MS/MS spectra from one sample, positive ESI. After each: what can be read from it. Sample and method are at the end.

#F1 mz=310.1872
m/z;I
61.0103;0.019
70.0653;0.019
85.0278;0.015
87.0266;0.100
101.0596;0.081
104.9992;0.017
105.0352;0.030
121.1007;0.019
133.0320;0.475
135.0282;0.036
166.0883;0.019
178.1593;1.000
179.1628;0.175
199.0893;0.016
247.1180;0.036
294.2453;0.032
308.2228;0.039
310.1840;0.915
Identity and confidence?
Formula candidates: C17H28NO2S+ 0.20. By mass alone: 101.0596 C5H9O2+. Retention time: 22.8 min.

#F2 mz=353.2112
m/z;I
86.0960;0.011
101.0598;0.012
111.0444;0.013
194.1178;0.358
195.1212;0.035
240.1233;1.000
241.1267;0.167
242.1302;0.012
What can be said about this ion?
Formula candidates: C18H29N2O5+ 0.14. Retention time: 22.8 min.

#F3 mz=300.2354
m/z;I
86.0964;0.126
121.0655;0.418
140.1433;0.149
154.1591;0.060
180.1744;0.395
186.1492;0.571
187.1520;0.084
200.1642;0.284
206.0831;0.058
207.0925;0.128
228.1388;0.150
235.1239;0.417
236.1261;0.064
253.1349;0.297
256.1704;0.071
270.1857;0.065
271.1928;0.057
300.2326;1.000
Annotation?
By mass alone: 154.1591 C10H20N+, 140.1433 C9H18N+, 86.0964 C5H12N+. Retention time: 23.0 min.

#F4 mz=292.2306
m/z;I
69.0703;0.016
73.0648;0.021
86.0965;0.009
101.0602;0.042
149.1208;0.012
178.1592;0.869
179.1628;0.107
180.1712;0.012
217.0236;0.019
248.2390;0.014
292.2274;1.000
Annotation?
Ion formula probably C18H30NO2+. (p = 0.81). Retention time: 23.1 min.
Annotated peaks: m/z 292.2274 C18H30NO2+ (precursor); m/z 178.1592 C12H20N+; m/z 101.0602 C5H9O2+

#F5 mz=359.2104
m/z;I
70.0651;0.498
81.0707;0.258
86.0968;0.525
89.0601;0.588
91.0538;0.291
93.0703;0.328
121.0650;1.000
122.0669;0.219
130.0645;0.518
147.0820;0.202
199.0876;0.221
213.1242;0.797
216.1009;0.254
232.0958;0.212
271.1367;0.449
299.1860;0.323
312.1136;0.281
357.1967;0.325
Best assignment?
Mass differences fit C2H4O2 to 299.1860. By mass alone: 121.0650 C8H9O+, 93.0703 C7H9+, 91.0538 C7H7+, 89.0601 C4H9O2+, 86.0968 C5H12N+, 70.0651 C4H8N+. Retention time: 23.3 min.

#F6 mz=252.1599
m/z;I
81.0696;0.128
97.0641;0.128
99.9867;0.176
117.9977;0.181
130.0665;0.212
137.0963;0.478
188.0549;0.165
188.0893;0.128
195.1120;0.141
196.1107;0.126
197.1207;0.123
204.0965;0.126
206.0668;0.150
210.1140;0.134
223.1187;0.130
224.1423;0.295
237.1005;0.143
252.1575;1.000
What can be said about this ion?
Composition C12H23NNaO3+; not identified further. This ion alone may not settle the call. Retention time: 23.5 min.

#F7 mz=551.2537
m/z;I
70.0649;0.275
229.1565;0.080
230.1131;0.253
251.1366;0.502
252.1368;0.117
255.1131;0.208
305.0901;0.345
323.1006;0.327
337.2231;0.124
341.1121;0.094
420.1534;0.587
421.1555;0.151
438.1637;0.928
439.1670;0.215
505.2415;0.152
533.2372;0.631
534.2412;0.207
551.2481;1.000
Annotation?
Mass differences fit H2O to 533.2372. By mass alone: 70.0649 C4H8N+. Retention time: 23.4 min.

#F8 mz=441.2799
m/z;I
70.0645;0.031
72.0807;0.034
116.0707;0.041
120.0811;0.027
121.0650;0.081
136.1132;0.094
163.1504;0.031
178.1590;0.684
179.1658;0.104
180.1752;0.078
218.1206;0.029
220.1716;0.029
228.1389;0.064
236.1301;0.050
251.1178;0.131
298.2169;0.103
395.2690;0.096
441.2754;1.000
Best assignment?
Ion formula probably C26H37N2O4+. (p = 0.59). Retention time: 23.3 min.
Annotated peaks: m/z 441.2754 C26H37N2O4+ (precursor); m/z 395.2690 C25H35N2O2+ (loss of CH2O2); m/z 298.2169 C20H28NO+; m/z 251.1178 C16H15N2O+; m/z 228.1389 C15H18NO+; m/z 180.1752 C12H22N+; m/z 178.1590 C12H20N+; m/z 136.1132 C9H14N+; m/z 121.0650 C8H9O+; m/z 116.0707 C5H10NO2+; m/z 72.0807 C4H10N+; m/z 70.0645 C4H8N+

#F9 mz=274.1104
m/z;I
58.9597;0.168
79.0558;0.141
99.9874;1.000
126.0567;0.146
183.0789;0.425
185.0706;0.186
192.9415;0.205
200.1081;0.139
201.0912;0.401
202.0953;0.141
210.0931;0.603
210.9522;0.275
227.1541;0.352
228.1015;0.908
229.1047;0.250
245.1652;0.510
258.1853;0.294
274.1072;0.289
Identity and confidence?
Ion formula probably C15H16NO4+. Retention time: 23.1 min.

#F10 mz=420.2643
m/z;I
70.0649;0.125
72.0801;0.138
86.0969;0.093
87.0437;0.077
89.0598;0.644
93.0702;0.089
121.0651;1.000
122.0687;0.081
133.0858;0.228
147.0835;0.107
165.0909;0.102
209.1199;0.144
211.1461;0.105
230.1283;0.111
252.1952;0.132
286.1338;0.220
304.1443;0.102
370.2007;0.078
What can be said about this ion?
By mass alone: 133.0858 C6H13O3+, 121.0651 C8H9O+, 93.0702 C7H9+, 89.0598 C4H9O2+, 87.0437 C4H7O2+, 86.0969 C5H12N+, 70.0649 C4H8N+. Retention time: 23.5 min.

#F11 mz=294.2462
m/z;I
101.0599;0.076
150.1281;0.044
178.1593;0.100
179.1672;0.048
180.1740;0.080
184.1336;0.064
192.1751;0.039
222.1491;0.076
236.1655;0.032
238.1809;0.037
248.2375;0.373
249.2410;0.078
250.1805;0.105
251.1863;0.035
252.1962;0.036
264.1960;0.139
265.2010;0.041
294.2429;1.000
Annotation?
C18H32NO2+; most likely C18H31NO2 as [M+H]+. No structure assigned. (p = 0.77). Retention time: 22.9 min.
Annotated peaks: m/z 294.2429 C18H32NO2+ (precursor); m/z 264.1960 C16H26NO2+ (loss of C2H6); m/z 252.1962 C15H26NO2+ (loss of C3H6); m/z 250.1805 C15H24NO2+ (loss of C3H8); m/z 248.2375 C17H30N+ (loss of CH2O2); m/z 238.1809 C14H24NO2+ (loss of C4H8); m/z 236.1655 C14H22NO2+ (loss of C4H10); m/z 222.1491 C13H20NO2+ (loss of C5H12); m/z 192.1751 C13H22N+; m/z 184.1336 C10H18NO2+; m/z 180.1740 C12H22N+; m/z 178.1593 C12H20N+; m/z 150.1281 C10H16N+; m/z 101.0599 C5H9O2+

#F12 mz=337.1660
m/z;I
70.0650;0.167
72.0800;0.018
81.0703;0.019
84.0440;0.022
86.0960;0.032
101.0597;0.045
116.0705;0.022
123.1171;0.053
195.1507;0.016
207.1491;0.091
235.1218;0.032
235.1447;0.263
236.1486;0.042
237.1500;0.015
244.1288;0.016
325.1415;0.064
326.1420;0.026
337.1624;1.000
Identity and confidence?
By mass alone: 123.1171 C9H15+, 116.0705 C5H10NO2+, 101.0597 C5H9O2+, 86.0960 C5H12N+, 84.0440 C4H6NO+, 81.0703 C6H9+, 70.0650 C4H8N+. Retention time: 23.0 min.

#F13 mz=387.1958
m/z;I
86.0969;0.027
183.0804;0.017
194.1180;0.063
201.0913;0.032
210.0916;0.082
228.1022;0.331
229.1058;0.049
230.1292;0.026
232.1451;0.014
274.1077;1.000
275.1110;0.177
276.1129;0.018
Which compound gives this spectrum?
Ion formula probably C21H27N2O5+. (p = 0.51). Retention time: 23.1 min.
Annotated peaks: m/z 274.1077 C15H16NO4+; m/z 228.1022 C14H14NO2+; m/z 210.0916 C14H12NO+; m/z 194.1180 C11H16NO2+

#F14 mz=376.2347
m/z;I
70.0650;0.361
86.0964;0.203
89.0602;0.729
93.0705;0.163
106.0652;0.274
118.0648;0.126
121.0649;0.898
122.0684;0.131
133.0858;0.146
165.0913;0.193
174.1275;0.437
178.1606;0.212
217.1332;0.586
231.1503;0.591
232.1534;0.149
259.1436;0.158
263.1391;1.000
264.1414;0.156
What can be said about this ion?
By mass alone: 174.1275 C12H16N+, 133.0858 C6H13O3+, 121.0649 C8H9O+, 118.0648 C8H8N+, 106.0652 C7H8N+, 93.0705 C7H9+, 89.0602 C4H9O2+, 86.0964 C5H12N+, 70.0650 C4H8N+. Retention time: 23.2 min.

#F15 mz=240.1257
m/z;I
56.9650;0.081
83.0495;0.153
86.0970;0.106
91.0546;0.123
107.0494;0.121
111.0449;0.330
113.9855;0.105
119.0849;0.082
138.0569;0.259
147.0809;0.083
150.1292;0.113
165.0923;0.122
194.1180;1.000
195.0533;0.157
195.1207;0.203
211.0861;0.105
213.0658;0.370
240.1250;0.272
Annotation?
Ion formula probably C12H18NO4+. Class: Carboxylic acids and derivatives. (p = 0.82). Retention time: 22.8 min.
Annotated peaks: m/z 240.1250 C12H18NO4+ (precursor); m/z 194.1180 C11H16NO2+ (loss of CH2O2); m/z 147.0809 C10H11O+ (loss of C2H7NO3); m/z 119.0849 C9H11+; m/z 111.0449 C6H7O2+; m/z 107.0494 C7H7O+; m/z 91.0546 C7H7+; m/z 86.0970 C5H12N+; m/z 83.0495 C5H7O+

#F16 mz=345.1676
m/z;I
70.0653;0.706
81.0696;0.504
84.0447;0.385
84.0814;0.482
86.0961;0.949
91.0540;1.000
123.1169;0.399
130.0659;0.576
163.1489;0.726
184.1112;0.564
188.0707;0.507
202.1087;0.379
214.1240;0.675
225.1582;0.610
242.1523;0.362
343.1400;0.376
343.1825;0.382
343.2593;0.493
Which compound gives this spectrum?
By mass alone: 163.1489 C12H19+, 130.0659 C9H8N+, 123.1169 C9H15+, 91.0540 C7H7+, 86.0961 C5H12N+, 84.0814 C5H10N+, 84.0447 C4H6NO+, 81.0696 C6H9+, 70.0653 C4H8N+. Retention time: 23.0 min.

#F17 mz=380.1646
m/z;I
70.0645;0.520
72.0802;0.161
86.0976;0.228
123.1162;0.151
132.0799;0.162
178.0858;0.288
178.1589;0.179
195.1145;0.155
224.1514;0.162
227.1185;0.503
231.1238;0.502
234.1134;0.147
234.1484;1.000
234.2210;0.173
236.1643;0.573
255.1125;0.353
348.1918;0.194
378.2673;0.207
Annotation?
By mass alone: 72.0802 C4H10N+. Retention time: 23.4 min.

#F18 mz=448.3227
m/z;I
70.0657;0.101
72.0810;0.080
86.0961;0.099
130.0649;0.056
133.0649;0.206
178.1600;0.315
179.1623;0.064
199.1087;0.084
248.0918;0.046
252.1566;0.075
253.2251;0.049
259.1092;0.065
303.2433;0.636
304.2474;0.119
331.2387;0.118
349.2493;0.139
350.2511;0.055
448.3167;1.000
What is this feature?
By mass alone: 130.0649 C9H8N+, 86.0961 C5H12N+, 72.0810 C4H10N+, 70.0657 C4H8N+. Retention time: 23.5 min.

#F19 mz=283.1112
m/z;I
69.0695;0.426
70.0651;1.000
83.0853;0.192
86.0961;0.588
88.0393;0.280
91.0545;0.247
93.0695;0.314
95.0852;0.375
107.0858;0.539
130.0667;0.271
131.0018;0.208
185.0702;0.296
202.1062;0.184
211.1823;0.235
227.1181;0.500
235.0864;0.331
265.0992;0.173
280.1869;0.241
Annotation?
Formula candidates: C16H15N2O3+ 0.35. Mass differences fit H2O to 265.0992. By mass alone: 107.0858 C8H11+, 95.0852 C7H11+, 93.0695 C7H9+, 91.0545 C7H7+, 88.0393 C3H6NO2+, 86.0961 C5H12N+, 83.0853 C6H11+, 70.0651 C4H8N+, 69.0695 C5H9+. Retention time: 23.4 min.

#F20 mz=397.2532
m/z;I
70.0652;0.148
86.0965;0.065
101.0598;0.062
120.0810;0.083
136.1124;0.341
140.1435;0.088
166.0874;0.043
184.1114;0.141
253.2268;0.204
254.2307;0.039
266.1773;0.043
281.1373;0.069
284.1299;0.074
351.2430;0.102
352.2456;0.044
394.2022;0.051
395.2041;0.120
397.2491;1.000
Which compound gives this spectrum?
By mass alone: 140.1435 C9H18N+, 136.1124 C9H14N+, 120.0810 C8H10N+, 101.0598 C5H9O2+, 86.0965 C5H12N+, 70.0652 C4H8N+. Retention time: 23.1 min.

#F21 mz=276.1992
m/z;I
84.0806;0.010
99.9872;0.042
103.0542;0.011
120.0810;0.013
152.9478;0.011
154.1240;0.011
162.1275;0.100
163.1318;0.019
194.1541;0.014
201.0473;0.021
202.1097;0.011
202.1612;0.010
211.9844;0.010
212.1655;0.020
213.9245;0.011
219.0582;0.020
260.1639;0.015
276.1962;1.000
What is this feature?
Ion formula probably C17H26NO2+. (p = 0.68). Retention time: 23.5 min.
Annotated peaks: m/z 276.1962 C17H26NO2+ (precursor); m/z 260.1639 C16H22NO2+ (loss of CH4); m/z 212.1655 C12H22NO2+ (loss of C5H4); m/z 194.1541 C12H20NO+ (loss of C5H6O); m/z 162.1275 C11H16N+; m/z 120.0810 C8H10N+; m/z 103.0542 C8H7+; m/z 84.0806 C5H10N+

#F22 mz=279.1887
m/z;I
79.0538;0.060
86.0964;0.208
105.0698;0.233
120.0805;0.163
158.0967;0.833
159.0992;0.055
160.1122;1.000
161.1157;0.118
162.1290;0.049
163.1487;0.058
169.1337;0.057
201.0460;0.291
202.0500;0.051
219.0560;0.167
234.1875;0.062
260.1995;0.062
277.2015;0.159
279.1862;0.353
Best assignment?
Formula candidates: C19H23N2+ 0.75. If right, neutral C19H22N2, [M+H]+. Under C19H23N2+: peaks explained: 163.1487 C12H19+, 160.1122 C11H14N+, 158.0967 C11H12N+, 120.0805 C8H10N+, 105.0698 C8H9+, 86.0964 C5H12N+, 79.0538 C6H7+. Retention time: 22.9 min.

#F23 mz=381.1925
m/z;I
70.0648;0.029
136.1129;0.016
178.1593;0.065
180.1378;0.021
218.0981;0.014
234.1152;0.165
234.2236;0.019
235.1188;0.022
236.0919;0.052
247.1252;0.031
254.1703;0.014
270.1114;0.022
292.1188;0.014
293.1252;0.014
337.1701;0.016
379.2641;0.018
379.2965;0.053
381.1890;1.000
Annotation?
By mass alone: 70.0648 C4H8N+. Retention time: 23.3 min.

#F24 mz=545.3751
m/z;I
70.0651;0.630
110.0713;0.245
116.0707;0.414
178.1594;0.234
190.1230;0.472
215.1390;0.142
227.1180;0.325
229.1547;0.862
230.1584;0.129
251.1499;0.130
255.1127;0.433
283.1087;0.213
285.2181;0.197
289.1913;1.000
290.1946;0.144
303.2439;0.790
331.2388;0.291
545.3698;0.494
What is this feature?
Formula candidates: C30H49N4O5+ 0.25. By mass alone: 116.0707 C5H10NO2+, 110.0713 C5H8N3+, 70.0651 C4H8N+. Retention time: 22.9 min.

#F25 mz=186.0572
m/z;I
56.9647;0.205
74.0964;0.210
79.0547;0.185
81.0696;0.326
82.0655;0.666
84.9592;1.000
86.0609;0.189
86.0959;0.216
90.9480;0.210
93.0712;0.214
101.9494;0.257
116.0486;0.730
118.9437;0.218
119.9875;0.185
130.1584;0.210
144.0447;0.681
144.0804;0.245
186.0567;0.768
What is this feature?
Ion formula probably C11H8NO2+. The call may need more than this one scan. Some main peaks are unassigned, so the spectrum may be mixed. Retention time: 23.2 min.

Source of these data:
MS platform: maXis
Study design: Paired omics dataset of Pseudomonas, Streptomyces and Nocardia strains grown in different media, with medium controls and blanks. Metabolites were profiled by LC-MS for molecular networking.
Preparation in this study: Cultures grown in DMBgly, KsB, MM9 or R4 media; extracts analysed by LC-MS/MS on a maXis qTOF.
Medium: MM9
Run type: medium control
Title: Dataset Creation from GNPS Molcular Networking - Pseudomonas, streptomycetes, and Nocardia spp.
